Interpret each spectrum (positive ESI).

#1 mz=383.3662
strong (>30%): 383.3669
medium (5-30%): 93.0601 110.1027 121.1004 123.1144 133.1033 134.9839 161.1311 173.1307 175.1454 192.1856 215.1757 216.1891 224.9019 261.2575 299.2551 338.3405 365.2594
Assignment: Composition C28H47+; not identified further. This scan alone may not settle the call. Observed at 658 s.

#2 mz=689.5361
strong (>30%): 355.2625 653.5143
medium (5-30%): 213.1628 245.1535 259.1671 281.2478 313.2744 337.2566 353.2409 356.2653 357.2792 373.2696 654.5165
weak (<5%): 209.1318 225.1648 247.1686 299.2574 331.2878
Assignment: Likely formula C42H72O7 ([M+H]+, ion C42H73O7+). Class: Steroids and steroid derivatives. Estimated probability 0.77. Observed at 659 s.
Chance of each structure for C42H72O7 [M+H]+: 0.11 CCCCCCC(O)CC=CCCCCCCCC(=O)OC1CCC2(C)C(C1)CC(O)C1C2CC(O)C2(C)C(C(C)CCC(=O)O)CCC12 (in silico) | 0.89 something else

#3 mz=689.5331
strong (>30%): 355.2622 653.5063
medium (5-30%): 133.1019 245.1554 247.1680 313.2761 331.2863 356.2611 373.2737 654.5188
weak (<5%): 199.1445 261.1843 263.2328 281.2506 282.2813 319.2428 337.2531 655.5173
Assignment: Best ion formula, uncertain: C42H73O7+. This scan alone may not settle the call. Estimated probability 0.79. Observed at 660 s.

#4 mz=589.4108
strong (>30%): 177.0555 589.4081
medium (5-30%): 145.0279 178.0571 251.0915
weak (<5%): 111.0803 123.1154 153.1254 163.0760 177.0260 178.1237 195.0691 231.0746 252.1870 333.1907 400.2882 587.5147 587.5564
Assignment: Best ion formula, uncertain: C35H57O7+. This scan alone may not settle the call. Observed at 661 s.

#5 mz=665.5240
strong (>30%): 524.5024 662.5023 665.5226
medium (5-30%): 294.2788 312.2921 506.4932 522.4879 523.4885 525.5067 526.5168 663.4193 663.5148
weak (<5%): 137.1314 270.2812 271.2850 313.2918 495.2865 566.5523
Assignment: Fragment formulas: 526.5168 C33H68NO3+, 524.5024 C33H66NO3+, 522.4879 C33H64NO3+, 506.4932 C33H64NO2+. A weak lead: PE-Cer 33:0;O3, C35H73N2O7P, [M+H]+. Estimated probability 0.63. Observed at 662 s.

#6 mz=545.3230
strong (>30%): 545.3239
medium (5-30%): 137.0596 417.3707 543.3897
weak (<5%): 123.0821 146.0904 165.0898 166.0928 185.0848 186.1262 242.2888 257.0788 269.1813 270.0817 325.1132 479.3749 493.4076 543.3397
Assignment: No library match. No formula scored well. By mass alone: 137.0596 C8H9O2+. Observed at 664 s.

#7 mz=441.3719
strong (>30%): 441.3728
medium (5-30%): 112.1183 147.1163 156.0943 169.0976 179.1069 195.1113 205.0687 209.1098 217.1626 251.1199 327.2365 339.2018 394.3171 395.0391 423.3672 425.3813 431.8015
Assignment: Fragment formulas: 179.1069 C11H15O2+, 147.1163 C11H15+. Best ion formula, uncertain: C30H49O2+. Observed at 665 s.

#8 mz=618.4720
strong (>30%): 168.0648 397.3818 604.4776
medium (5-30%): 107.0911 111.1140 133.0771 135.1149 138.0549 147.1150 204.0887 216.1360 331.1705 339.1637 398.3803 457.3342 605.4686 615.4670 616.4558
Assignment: Peaks explained: 397.3818 C29H49+, 168.0648 C8H10NO3+, 138.0549 C7H8NO2+. Best ion formula, uncertain: C37H64NO6+. Estimated probability 0.87. Observed at 667 s.

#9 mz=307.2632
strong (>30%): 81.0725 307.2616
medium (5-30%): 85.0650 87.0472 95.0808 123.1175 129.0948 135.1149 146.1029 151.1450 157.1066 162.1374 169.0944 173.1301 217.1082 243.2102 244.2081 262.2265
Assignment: Composition C20H35O2+; not identified further. Much of the strong signal is not assigned to this ion. Observed at 668 s.

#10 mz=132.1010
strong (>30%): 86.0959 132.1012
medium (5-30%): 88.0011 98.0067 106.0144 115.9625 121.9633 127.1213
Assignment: Composition C6H14NO2+; not identified further. This scan alone may not settle the call. Observed at 668 s.

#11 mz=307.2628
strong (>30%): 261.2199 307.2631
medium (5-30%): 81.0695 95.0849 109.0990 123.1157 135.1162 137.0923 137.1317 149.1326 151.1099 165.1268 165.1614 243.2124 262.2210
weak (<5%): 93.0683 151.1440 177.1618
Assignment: A weak lead: FA 18:3 ethyl ester, C20H34O2, [M+H]+. This scan alone may not settle the call. Estimated probability 0.54. Observed at 669 s.

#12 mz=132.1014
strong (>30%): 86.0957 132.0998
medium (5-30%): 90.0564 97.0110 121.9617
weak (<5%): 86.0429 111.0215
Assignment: [M+H]+ of C6H13NO2; a weak lead is Leucine, CC(C)CC(N)C(=O)O or something close to it. Class: Carboxylic acids and derivatives. Estimated probability 0.51. Observed at 670 s.
Chance of each structure for C6H13NO2 [M+H]+: 0.51 Leucine, CC(C)CC(N)C(=O)O | 0.06 Isoleucine, CCC(C)C(N)C(=O)O | 0.43 something else

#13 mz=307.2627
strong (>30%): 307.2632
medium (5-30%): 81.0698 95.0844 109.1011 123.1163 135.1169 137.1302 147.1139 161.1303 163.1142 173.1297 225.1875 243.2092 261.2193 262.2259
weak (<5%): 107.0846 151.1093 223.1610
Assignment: Composition C20H35O2+; not identified further. This scan alone may not settle the call. Observed at 671 s.

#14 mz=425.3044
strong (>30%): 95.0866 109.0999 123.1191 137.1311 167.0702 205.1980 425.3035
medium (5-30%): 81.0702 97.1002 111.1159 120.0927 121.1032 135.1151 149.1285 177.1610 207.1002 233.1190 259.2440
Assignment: Best ion formula, uncertain: C28H41O3+. This scan alone may not settle the call. Observed at 671 s.

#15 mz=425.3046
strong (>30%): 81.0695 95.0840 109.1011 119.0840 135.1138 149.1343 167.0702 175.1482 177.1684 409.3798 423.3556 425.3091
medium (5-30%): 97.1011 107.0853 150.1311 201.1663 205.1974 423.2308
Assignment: Main product ions: 175.1482 C13H19+, 167.0702 C9H11O3+, 109.1011 C8H13+, 81.0695 C6H9+. Best ion formula, uncertain: C28H41O3+. Much of the strong signal is not assigned to this ion. Observed at 672 s.

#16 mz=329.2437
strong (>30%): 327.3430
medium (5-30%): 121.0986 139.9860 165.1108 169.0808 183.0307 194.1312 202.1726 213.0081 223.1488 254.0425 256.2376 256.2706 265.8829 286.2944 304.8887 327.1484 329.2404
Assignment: Best ion formula, uncertain: C20H34NaO2+. Another ion of the same compound would help confirm this. Much of the strong signal is not assigned to this ion. Observed at 673 s.

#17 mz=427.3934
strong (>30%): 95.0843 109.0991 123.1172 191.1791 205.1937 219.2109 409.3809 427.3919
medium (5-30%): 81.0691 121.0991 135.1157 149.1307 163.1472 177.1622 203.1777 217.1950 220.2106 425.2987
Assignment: Main product ions: 409.3809 C30H49+, 219.2109 C16H27+, 205.1937 C15H25+, 191.1791 C14H23+, 123.1172 C9H15+, 95.0843 C7H11+. Likely formula C30H50O ([M+H]+, ion C30H51O+). Class: Prenol lipids. Estimated probability 0.85. Observed at 673 s.

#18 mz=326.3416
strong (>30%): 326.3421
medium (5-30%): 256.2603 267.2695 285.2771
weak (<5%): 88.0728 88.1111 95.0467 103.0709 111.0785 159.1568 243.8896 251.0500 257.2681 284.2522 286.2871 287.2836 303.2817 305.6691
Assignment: Best ion formula, uncertain: C21H44NO+. Observed at 674 s.

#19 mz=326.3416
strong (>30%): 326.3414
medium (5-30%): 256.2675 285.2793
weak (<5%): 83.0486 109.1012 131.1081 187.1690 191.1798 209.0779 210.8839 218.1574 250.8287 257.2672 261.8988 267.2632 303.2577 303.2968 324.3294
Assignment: Best ion formula, uncertain: C21H44NO+. This scan alone may not settle the call. Observed at 674 s.

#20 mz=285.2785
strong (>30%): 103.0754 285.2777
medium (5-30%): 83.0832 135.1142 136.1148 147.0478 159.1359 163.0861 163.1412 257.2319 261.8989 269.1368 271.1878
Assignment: Likely formula C18H36O2 ([M+H]+, ion C18H37O2+). Observed at 676 s.

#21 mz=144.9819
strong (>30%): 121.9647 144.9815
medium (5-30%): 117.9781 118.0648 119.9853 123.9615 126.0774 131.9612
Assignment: Reads as inorganic or metal-containing ion. Estimated probability 0.80. Observed at 680 s.

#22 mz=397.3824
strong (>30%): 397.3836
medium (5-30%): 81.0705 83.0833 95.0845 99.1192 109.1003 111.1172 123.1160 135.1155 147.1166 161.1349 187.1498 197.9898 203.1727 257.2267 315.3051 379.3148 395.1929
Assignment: Fragments: 257.2267 C19H29+, 147.1166 C11H15+, 111.1172 C8H15+, 109.1003 C8H13+. Composition C29H49+; not identified further. Observed at 682 s.

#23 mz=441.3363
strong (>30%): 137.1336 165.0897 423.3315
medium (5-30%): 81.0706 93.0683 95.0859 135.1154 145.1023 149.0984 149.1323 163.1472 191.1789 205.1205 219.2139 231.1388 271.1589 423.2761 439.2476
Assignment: Peaks explained: 165.0897 C10H13O2+, 163.1472 C12H19+, 149.1323 C11H17+, 95.0859 C7H11+. Best ion formula, uncertain: C29H45O3+. Observed at 684 s.

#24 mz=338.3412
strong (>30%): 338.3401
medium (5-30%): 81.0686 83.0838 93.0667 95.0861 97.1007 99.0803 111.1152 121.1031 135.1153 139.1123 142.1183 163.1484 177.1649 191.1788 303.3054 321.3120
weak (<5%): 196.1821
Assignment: Assigned ions: 163.1484 C12H19+, 97.1007 C7H13+, 95.0861 C7H11+. Composition C22H44NO+; not identified further. Observed at 688 s.

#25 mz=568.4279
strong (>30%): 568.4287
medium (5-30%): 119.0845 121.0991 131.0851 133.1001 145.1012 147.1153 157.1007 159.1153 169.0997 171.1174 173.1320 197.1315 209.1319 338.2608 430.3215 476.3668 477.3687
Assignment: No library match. No formula scored well. By mass alone: 173.1320 C13H17+, 157.1007 C12H13+, 145.1012 C11H13+, 131.0851 C10H11+. Observed at 690 s.

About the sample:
Organism: Mus musculus
Instrument: maXis
Preparation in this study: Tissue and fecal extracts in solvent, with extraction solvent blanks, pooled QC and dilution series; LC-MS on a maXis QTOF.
Study: CalTech murine model autism study
